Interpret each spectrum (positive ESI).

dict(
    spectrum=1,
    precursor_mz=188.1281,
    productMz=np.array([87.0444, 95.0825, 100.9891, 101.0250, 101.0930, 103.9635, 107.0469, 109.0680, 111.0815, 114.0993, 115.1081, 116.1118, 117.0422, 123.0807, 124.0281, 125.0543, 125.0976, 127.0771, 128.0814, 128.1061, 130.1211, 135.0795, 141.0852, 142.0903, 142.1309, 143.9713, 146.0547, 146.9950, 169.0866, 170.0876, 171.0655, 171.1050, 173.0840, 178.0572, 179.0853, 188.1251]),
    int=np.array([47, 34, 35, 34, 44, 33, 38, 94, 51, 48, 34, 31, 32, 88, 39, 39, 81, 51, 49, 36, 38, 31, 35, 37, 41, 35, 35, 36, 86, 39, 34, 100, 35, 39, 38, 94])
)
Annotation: The ion is C9H18NO3+. Some main peaks are unassigned, so the spectrum may be mixed. RT = 1.3 min

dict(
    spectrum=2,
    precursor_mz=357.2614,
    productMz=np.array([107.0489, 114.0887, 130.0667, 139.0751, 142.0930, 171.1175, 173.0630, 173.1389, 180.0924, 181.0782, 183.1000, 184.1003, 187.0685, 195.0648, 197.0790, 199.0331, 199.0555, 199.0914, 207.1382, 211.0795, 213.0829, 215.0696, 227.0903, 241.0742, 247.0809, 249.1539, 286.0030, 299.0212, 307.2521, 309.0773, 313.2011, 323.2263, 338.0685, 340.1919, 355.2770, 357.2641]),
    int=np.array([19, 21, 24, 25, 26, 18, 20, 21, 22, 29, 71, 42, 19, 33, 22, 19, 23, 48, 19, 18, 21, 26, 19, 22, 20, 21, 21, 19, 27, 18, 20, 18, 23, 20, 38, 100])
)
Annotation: Small ions: 173.1389 C7H17N4O+, 171.1175 C13H15+. Formula: undetermined. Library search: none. RT = 1.3 min

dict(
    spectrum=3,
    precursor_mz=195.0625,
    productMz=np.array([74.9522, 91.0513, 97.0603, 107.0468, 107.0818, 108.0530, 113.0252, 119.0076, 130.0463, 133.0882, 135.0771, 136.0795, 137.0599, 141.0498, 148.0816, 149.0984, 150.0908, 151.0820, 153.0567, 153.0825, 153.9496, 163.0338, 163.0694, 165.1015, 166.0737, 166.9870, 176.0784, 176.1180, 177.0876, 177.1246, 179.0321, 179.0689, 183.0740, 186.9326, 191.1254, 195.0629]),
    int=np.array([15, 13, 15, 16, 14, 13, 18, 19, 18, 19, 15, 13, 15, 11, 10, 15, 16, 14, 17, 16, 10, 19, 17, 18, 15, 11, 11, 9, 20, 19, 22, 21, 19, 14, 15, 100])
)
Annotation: Best ion formula, uncertain: C8H12NaO4+. A better scan would help confirm this. Some main peaks are unassigned, so the spectrum may be mixed. RT = 2.4 min

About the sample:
Listed for the study as a whole: Homo sapiens, environmental samples
Mass spectrometer: maXis
Preparation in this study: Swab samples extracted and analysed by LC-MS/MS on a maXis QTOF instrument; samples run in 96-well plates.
Study: Amazon skin and environmental samples
Accession: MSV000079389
